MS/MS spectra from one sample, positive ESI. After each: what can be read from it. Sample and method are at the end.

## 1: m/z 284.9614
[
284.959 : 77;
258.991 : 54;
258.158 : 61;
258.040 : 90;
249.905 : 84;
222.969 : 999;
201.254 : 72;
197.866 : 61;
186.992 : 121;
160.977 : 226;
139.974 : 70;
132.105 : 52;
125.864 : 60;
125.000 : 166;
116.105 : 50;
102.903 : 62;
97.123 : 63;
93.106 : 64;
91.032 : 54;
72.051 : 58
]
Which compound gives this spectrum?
[M+H]+ of C6H12Cl3O4P, probably Tris(2-chloroethyl) phosphate, O=P(OCCCl)(OCCCl)OCCCl. Class: Organic phosphoric acids and derivatives. A better scan would help confirm this. Retention time: 17.7 min.
Candidates for C6H12Cl3O4P [M+H]+, with the chance of each: 0.89 Tris(2-chloroethyl) phosphate, O=P(OCCCl)(OCCCl)OCCCl; 0.11 something else

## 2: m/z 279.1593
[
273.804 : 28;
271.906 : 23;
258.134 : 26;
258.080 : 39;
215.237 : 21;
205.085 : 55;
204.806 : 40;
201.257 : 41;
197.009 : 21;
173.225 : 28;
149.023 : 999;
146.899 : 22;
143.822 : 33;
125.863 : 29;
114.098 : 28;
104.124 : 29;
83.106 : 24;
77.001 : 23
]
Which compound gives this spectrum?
Peaks explained: 205.085 C12H13O3+, 149.023 C8H5O3+. [M+H]+ of C16H22O4; a weak lead is Dibutyl phthalate, CCCCOC(=O)c1ccccc1C(=O)OCCCC or something close to it. Class: Benzene and substituted derivatives. Retention time: 15.8 min.
Candidates for C16H22O4 [M+H]+, with the chance of each: 0.44 Dibutyl phthalate, CCCCOC(=O)c1ccccc1C(=O)OCCCC; 0.08 Butyl isobutyl phthalate, CCCCOC(=O)c1ccccc1C(=O)OCC(C)C; 0.04 Diisobutyl phthalate, CC(C)COC(=O)c1ccccc1C(=O)OCC(C)C; 0.44 something else

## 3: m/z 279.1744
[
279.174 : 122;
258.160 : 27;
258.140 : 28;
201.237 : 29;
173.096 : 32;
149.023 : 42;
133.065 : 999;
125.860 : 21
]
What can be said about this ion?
Formula candidates: C20H23O+ 0.88. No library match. Retention time: 21.8 min.

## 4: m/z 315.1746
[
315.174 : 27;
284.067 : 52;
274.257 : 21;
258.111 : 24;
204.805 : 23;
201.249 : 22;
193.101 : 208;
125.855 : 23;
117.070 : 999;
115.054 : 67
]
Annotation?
By mass alone: 117.070 C9H9+, 115.054 C9H7+. Formula candidates: C23H23O+ 0.69. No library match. Retention time: 18.8 min.

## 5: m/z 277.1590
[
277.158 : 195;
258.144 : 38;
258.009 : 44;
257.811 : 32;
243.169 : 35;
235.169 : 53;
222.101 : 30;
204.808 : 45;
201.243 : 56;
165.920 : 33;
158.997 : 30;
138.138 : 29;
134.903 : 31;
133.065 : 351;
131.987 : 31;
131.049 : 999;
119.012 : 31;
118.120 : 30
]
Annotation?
Formula candidates: C20H21O+ 0.48. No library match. Retention time: 20.7 min.

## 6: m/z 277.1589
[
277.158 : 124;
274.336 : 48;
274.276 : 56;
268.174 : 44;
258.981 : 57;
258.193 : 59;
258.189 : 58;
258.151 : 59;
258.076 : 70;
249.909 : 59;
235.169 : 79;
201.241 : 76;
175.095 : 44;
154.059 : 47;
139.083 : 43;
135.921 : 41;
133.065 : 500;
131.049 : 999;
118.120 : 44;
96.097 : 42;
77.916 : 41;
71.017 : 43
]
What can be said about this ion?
Formula candidates: C20H21O+ 0.16. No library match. Retention time: 20.8 min.

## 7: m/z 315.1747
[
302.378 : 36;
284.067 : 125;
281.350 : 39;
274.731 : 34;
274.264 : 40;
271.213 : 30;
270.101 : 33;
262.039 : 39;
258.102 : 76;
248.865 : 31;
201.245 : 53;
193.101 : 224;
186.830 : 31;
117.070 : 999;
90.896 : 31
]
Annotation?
By mass alone: 117.070 C9H9+. Formula candidates: C23H23O+ 0.32. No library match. Retention time: 18.7 min.

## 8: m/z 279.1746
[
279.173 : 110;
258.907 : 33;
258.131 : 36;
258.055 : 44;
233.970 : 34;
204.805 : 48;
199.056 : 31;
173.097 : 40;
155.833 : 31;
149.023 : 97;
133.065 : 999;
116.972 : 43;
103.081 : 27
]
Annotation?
Formula candidates: C20H23O+ 0.36. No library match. Retention time: 21.9 min.

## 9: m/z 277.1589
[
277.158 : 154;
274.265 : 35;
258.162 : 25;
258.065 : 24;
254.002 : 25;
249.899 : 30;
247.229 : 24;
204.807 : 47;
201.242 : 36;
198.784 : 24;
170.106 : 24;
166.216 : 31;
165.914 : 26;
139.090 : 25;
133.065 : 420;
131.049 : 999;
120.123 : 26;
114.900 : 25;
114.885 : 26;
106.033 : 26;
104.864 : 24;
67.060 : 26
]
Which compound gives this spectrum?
Formula candidates: C20H21O+ 0.28. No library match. Retention time: 20.7 min.

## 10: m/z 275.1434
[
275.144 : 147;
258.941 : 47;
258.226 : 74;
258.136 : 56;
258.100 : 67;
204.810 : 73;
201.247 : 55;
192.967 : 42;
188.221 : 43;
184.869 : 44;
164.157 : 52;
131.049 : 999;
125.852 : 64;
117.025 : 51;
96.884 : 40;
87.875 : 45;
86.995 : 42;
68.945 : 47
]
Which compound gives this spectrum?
Formula candidates: C20H19O+ 0.14. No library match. Retention time: 19.5 min.

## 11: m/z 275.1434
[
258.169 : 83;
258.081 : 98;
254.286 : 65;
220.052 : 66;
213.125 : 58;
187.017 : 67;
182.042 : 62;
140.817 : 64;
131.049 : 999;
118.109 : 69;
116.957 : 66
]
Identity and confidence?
Formula candidates: C20H19O+ 0.11. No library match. Retention time: 19.4 min.

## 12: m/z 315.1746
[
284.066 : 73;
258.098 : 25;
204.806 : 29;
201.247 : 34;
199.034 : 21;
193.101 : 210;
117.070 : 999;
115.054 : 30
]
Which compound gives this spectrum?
Formula candidates: C23H23O+ 0.78. Under C23H23O+: assigned ions: 193.101 C15H13+, 117.070 C9H9+. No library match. Retention time: 18.7 min.

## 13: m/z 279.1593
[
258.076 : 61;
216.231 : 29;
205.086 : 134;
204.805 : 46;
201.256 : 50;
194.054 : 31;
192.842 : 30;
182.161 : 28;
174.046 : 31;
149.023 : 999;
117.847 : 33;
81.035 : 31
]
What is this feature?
Fragment formulas: 205.086 C12H13O3+, 149.023 C8H5O3+. [M+H]+ of C16H22O4; a weak lead is Dibutyl phthalate, CCCCOC(=O)c1ccccc1C(=O)OCCCC or something close to it. Class: Benzene and substituted derivatives. Retention time: 15.9 min.
Candidates for C16H22O4 [M+H]+, with the chance of each: 0.44 Dibutyl phthalate, CCCCOC(=O)c1ccccc1C(=O)OCCCC; 0.10 Butyl isobutyl phthalate, CCCCOC(=O)c1ccccc1C(=O)OCC(C)C; 0.04 Diisobutyl phthalate, CC(C)COC(=O)c1ccccc1C(=O)OCC(C)C; 0.42 something else

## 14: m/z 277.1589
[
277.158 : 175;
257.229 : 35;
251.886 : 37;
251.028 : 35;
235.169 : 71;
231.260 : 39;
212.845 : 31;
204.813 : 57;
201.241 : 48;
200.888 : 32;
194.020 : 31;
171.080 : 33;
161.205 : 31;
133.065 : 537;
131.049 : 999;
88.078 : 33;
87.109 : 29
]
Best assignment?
Formula candidates: C20H21O+ 0.77. Under C20H21O+: fragment formulas: 133.065 C9H9O+, 131.049 C9H7O+. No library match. Retention time: 20.8 min.

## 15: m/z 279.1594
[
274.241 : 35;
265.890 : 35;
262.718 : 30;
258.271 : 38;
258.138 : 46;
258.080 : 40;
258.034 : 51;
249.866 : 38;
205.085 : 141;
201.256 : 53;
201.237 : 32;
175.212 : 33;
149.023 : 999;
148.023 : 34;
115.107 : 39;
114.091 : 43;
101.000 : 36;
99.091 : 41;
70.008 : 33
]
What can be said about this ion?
Peaks explained: 205.085 C12H13O3+, 149.023 C8H5O3+. [M+H]+ of C16H22O4; a weak lead is Dibutyl phthalate, CCCCOC(=O)c1ccccc1C(=O)OCCCC or something close to it. Class: Benzene and substituted derivatives. Retention time: 16.1 min.
Candidates for C16H22O4 [M+H]+, with the chance of each: 0.44 Dibutyl phthalate, CCCCOC(=O)c1ccccc1C(=O)OCCCC; 0.10 Butyl isobutyl phthalate, CCCCOC(=O)c1ccccc1C(=O)OCC(C)C; 0.04 Diisobutyl phthalate, CC(C)COC(=O)c1ccccc1C(=O)OCC(C)C; 0.42 something else

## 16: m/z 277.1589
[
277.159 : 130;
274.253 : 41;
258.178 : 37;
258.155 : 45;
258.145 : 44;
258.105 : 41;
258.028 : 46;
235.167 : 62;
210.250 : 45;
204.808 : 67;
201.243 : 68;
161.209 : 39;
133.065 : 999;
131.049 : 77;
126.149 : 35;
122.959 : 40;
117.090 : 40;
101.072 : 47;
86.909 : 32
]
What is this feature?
Formula candidates: C20H21O+ 0.18. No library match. Retention time: 20.6 min.

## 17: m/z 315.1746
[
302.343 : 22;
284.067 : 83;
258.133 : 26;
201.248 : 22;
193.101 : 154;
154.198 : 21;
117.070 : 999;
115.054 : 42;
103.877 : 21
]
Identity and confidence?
Formula candidates: C23H23O+ 0.73. Under C23H23O+: fragments: 193.101 C15H13+, 117.070 C9H9+, 115.054 C9H7+. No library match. Retention time: 18.9 min.

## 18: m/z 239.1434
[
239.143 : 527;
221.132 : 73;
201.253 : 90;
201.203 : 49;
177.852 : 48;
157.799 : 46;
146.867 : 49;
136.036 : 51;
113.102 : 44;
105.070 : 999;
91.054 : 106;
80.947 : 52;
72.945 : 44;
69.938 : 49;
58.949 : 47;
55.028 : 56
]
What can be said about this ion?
Ion C17H19O+, likely [M+H]+ of C17H18O; structure open. A better scan would help confirm this. Retention time: 15.8 min.

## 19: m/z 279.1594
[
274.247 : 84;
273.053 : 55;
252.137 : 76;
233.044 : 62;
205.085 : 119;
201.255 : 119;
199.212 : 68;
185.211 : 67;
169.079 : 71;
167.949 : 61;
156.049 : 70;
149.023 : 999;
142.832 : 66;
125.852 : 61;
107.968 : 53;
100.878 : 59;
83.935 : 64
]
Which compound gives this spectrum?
Assigned ions: 205.085 C12H13O3+, 149.023 C8H5O3+. [M+H]+ of C16H22O4; a weak lead is Dibutyl phthalate, CCCCOC(=O)c1ccccc1C(=O)OCCCC or something close to it. Class: Benzene and substituted derivatives. Retention time: 16.1 min.
Candidates for C16H22O4 [M+H]+, with the chance of each: 0.44 Dibutyl phthalate, CCCCOC(=O)c1ccccc1C(=O)OCCCC; 0.06 Butyl isobutyl phthalate, CCCCOC(=O)c1ccccc1C(=O)OCC(C)C; 0.03 Diisobutyl phthalate, CC(C)COC(=O)c1ccccc1C(=O)OCC(C)C; 0.47 something else

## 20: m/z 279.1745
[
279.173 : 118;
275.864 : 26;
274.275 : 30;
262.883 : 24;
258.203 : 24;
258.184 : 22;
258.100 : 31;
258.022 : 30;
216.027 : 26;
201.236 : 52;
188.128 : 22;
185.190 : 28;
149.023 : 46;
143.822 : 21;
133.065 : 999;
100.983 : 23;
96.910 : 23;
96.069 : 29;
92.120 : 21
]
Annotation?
Formula candidates: C20H23O+ 0.17. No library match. Retention time: 21.7 min.

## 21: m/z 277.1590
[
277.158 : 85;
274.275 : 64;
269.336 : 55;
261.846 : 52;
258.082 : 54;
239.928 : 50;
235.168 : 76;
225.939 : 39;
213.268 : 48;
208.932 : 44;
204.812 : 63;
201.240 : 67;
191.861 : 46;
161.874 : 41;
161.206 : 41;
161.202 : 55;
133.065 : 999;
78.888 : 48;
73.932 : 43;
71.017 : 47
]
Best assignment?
Formula candidates: C20H21O+ 0.23. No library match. Retention time: 20.5 min.

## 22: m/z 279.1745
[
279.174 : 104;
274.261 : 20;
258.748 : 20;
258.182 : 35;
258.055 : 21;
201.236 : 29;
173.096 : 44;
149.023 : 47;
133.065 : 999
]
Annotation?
Formula candidates: C20H23O+ 0.89. Under C20H23O+: fragments: 173.096 C12H13O+, 133.065 C9H9O+. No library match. Retention time: 21.8 min.

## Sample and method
Source: Dunaliella tertiolecta
Instrument: LTQ Orbitrap
Extract: ethyl acetate
Material: microalgal culture extract
Strain: CCAP 19-6B
Study: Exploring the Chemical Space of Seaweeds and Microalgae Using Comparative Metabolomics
